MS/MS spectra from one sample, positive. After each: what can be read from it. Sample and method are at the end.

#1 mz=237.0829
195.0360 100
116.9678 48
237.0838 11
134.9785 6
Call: Likely calcium adduct ion: CaC8H21O3S+. (p = 0.93). It comes off at 2020 s.

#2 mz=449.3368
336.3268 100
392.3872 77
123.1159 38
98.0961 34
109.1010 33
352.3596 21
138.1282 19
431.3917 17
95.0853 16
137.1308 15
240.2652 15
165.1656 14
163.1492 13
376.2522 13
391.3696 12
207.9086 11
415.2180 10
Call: Small ions: 138.1282 C9H16N+, 109.1010 C8H13+, 98.0961 C6H12N+, 95.0853 C7H11+. It comes off at 1923 s.

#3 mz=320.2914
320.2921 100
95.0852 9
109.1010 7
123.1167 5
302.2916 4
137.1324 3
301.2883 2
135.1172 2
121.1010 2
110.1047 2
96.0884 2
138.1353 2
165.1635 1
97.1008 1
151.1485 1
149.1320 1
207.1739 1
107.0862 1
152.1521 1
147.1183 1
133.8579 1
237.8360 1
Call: Best ion formula, uncertain: C19H39NNaO+. This ion alone may not settle the call. (p = 0.51). It comes off at 1973 s.
Peak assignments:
  95.0852 C7H11+
  97.1008 C7H13+
  107.0862 C8H11+
  109.1010 C8H13+
  121.1010 C9H13+
  123.1167 C9H15+
  135.1172 C10H15+
  137.1324 C10H17+
  149.1320 C11H17+
  151.1485 C11H19+
  165.1635 C12H21+
  320.2921 C19H39NNaO+ precursor

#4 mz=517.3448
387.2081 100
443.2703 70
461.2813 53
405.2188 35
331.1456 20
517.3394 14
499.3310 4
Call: Formula candidates: C31H50O4P+ 0.20. Losses from the precursor: C4H8 to 461.2813. It comes off at 2017 s.

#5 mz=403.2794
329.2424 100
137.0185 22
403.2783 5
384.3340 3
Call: Formula candidates: C20H39N2O6+ 0.75. Top candidate: [M+H]+ of C20H38N2O6. If C20H39N2O6+: fragments: 329.2424 C17H33N2O4+, 137.0185 C2H5N2O5+. It comes off at 1912 s.

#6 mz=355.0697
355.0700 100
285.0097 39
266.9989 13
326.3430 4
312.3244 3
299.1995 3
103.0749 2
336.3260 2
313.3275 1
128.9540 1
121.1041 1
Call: Likely siloxane background ion. (p = 0.95). It comes off at 2085 s.

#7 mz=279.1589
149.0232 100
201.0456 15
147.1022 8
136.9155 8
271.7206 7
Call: Ion C16H23O4+, likely [M+H]+ of C16H22O4; structure open. Likely class: Benzene and substituted derivatives. (p = 0.78). It comes off at 2033 s.
Peak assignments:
  147.1022 C7H15O3+
  149.0232 C8H5O3+
Candidates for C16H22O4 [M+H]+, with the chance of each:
  0.30 Diisobutyl phthalate, CC(C)COC(=O)c1ccccc1C(=O)OCC(C)C
  0.06 Octyl hydrogen phthalate, CCCCCCCCOC(=O)c1ccccc1C(=O)O
  0.06 Dibutyl phthalate, CCCCOC(=O)c1ccccc1C(=O)OCCCC
  0.58 none of these

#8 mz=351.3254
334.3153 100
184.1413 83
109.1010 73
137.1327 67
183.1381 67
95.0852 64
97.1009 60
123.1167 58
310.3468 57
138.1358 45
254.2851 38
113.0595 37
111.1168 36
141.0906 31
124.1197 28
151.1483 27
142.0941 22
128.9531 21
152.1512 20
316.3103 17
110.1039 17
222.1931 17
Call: Composition C23H43O2+; not identified further. This scan alone may not settle the call. It comes off at 2076 s.

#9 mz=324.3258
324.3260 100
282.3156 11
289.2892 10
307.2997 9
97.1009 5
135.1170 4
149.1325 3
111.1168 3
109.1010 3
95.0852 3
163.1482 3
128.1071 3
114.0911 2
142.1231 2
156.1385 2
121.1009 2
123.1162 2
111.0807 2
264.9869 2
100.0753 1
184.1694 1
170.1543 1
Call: Ion C21H42NO+, likely [M+H]+ of C21H41NO; structure open. Likely class: Fatty Acyls. (p = 0.91). It comes off at 2079 s.
Peak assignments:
  95.0852 C7H11+
  97.1009 C7H13+
  100.0753 C5H10NO+
  109.1010 C8H13+
  111.0807 C7H11O+
  111.1168 C8H15+
  114.0911 C6H12NO+
  121.1009 C9H13+
  123.1162 C9H15+
  128.1071 C7H14NO+
  135.1170 C10H15+
  142.1231 C8H16NO+
  149.1325 C11H17+
  156.1385 C9H18NO+
  163.1482 C12H19+
  170.1543 C10H20NO+
  184.1694 C11H22NO+
  282.3156 C19H40N+ loss of C2H2O
  289.2892 C21H37+ loss of H2O + NH3
  307.2997 C21H39O+ loss of NH3
  324.3260 C21H42NO+ precursor

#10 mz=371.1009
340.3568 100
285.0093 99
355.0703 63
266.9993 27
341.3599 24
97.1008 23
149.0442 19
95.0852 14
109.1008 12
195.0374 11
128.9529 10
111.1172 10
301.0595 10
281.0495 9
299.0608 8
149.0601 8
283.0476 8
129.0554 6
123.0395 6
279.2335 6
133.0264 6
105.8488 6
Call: Likely siloxane background ion. This scan alone may not settle the call. (p = 0.93). It comes off at 2031 s.

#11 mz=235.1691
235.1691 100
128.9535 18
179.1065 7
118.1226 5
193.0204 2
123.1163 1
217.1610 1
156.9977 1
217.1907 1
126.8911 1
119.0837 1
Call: Best ion formula, uncertain: C15H23O2+. The call may need more than this one scan. It comes off at 2102 s.

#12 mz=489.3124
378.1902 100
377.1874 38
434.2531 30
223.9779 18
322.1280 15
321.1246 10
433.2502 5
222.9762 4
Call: Best ion formula, uncertain: C29H46O4P+. This scan alone may not settle the call. Much of the strong signal is not assigned to this ion. It comes off at 1932 s.

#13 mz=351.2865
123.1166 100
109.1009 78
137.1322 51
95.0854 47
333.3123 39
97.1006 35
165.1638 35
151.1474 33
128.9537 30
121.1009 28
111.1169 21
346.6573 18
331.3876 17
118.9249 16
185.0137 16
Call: Formula candidates: C20H40NaO3+ 0.14. Small ions: 151.1474 C11H19+, 137.1322 C10H17+, 123.1166 C9H15+, 121.1009 C9H13+, 111.1169 C8H15+, 109.1009 C8H13+, 97.1006 C7H13+, 95.0854 C7H11+. It comes off at 1987 s.

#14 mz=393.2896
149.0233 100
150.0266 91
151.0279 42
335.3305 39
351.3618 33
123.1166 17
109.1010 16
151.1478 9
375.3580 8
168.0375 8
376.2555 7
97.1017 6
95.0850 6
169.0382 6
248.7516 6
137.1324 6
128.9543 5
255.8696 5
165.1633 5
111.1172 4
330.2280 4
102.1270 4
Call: Small ions: 151.1478 C11H19+, 137.1324 C10H17+, 123.1166 C9H15+, 109.1010 C8H13+, 97.1017 C7H13+, 95.0850 C7H11+. It comes off at 1992 s.

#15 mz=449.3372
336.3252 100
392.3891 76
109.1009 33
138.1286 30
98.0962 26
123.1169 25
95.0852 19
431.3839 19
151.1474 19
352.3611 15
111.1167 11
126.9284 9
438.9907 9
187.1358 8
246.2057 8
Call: Small ions: 151.1474 C11H19+, 123.1169 C9H15+, 111.1167 C8H15+, 109.1009 C8H13+, 98.0962 C6H12N+, 95.0852 C7H11+. It comes off at 1980 s.

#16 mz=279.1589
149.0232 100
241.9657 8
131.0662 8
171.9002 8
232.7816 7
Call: Ion C16H23O4+, likely [M+H]+ of C16H22O4; structure open. Likely class: Benzene and substituted derivatives. (p = 0.78). It comes off at 1975 s.
Peak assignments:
  149.0232 C8H5O3+
Candidates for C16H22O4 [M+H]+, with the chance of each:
  0.30 Dibutyl phthalate, CCCCOC(=O)c1ccccc1C(=O)OCCCC
  0.07 Diisobutyl phthalate, CC(C)COC(=O)c1ccccc1C(=O)OCC(C)C
  0.07 Octyl hydrogen phthalate, CCCCCCCCOC(=O)c1ccccc1C(=O)O
  0.03 2-Methyl butyl propyl phthalate, CCCOC(=O)c1ccccc1C(=O)OCC(C)CC
  0.53 none of these

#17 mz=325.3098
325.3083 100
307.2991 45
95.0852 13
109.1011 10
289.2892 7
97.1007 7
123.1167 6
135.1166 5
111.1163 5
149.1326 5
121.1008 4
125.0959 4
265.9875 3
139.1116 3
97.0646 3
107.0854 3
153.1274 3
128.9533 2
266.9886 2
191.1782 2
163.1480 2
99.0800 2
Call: Ion C21H41O2+, likely [M+H]+ of C21H40O2; structure open. Likely class: Fatty Acyls. (p = 0.92). It comes off at 2067 s.
Peak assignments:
  95.0852 C7H11+
  97.0646 C6H9O+
  97.1007 C7H13+
  107.0854 C8H11+
  109.1011 C8H13+
  111.1163 C8H15+
  121.1008 C9H13+
  123.1167 C9H15+
  125.0959 C8H13O+
  135.1166 C10H15+
  139.1116 C9H15O+
  149.1326 C11H17+
  153.1274 C10H17O+
  163.1480 C12H19+
  289.2892 C21H37+ loss of 2 H2O
  307.2991 C21H39O+ loss of H2O
  325.3083 C21H41O2+ precursor

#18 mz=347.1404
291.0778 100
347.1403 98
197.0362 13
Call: Best ion formula, uncertain: C20H24ClO3+. (p = 0.52). It comes off at 1957 s.
Peak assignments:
  197.0362 C10H10ClO2+
  291.0778 C16H16ClO3+ loss of C4H8
  347.1403 C20H24ClO3+ precursor

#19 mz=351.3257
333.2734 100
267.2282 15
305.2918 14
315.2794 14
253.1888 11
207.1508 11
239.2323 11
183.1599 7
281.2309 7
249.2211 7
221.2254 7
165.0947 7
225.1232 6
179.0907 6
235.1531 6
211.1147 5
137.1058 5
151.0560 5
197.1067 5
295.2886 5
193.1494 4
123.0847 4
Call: Composition C23H43O2+; not identified further. This scan alone may not settle the call. Much of the strong signal is not assigned to this ion. It comes off at 2088 s.

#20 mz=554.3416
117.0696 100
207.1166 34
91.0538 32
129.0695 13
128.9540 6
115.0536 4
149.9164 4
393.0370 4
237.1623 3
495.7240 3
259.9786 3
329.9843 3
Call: Small ions: 129.0695 C10H9+, 117.0696 C9H9+, 91.0538 C7H7+. It comes off at 2010 s.

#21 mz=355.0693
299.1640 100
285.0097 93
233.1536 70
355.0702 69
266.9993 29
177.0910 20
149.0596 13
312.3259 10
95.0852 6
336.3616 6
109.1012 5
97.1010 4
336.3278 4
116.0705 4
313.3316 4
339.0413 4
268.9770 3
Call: Likely siloxane background ion. This scan alone may not settle the call. (p = 0.93). It comes off at 1925 s.

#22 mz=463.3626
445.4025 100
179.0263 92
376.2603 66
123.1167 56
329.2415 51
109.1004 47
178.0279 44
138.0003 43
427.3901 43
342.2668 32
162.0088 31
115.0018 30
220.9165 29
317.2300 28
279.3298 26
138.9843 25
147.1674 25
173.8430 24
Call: Small ions: 123.1167 C9H15+, 115.0018 C4H3O4+, 109.1004 C8H13+. It comes off at 1921 s.

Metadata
Organism or sample type: Homo sapiens
Acquired on: LTQ Orbitrap Velos
Study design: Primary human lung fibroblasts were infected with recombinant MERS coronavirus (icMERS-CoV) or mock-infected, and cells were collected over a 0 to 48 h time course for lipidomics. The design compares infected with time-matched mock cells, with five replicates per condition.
Sample: treatment: mock infection (no virus); method: lipidomics LC-MS/MS, positive mode, HSS T3, LTQ Orbitrap Velos; material: primary lung fibroblasts; time: 0 h
Data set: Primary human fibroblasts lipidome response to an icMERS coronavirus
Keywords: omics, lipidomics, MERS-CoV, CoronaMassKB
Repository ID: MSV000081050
